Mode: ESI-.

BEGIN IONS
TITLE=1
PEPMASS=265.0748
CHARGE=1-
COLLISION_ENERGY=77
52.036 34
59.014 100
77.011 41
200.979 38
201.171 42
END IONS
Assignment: Best ion formula, uncertain: C10H17O6S-. This scan alone may not settle the call. Much of the strong signal is not assigned to this ion. tR 486 s.

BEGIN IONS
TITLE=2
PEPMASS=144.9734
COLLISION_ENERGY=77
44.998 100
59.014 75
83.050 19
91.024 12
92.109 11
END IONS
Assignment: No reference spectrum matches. No confident formula. tR 486 s.

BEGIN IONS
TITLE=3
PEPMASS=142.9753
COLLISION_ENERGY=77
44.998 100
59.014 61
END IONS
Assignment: Probably not a sample metabolite as such: salt cluster ion, C3H4O4K-. Confidence 0.97. tR 486 s.

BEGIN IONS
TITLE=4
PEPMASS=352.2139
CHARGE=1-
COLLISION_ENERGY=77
59.014 100 C2H3O2-
156.991 17
END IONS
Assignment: Best ion formula, uncertain: C19H30NO5-. This scan alone may not settle the call. Confidence 0.88. tR 486 s.
Structure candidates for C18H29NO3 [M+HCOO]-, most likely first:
- Fawcettiine (beta-Lofoline), CC(=O)OC1CC2C(O)C(C)CC34C1CCCN3CCCC24 (21%)
- none of these (79%)

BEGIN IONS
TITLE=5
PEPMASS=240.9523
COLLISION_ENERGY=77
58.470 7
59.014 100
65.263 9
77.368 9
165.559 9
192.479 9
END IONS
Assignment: Probably not a sample metabolite as such: salt cluster ion, C5H7O6K2-. This scan alone may not settle the call. Confidence 0.95. tR 486 s.

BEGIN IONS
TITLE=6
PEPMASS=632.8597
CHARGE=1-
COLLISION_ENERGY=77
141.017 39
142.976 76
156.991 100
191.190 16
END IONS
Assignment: Probably not a sample metabolite as such: salt cluster ion, C10H17O14SCl2Na4K2-. Confidence 0.80. tR 486 s.

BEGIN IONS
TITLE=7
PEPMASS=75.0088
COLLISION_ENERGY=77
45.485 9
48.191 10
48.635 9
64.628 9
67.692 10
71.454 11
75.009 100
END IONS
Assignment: The ion is C2H3O3-. This scan alone may not settle the call. tR 486 s.

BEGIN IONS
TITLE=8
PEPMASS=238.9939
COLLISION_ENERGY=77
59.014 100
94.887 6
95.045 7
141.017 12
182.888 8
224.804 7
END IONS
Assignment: Probably not a sample metabolite as such: salt cluster ion, C4H9O8PNa-. This scan alone may not settle the call. Confidence 0.95. tR 486 s.

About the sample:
Source: Escherichia coli
Acquired on: Thermo Orbitrap Exploris 240
Preparation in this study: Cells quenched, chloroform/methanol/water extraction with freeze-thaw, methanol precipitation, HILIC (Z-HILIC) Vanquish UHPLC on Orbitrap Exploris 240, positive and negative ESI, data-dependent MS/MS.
Run details: dose: 4x MIC; time: 2 h; strain: clinical isolate; material: bacterial cell pellet
Data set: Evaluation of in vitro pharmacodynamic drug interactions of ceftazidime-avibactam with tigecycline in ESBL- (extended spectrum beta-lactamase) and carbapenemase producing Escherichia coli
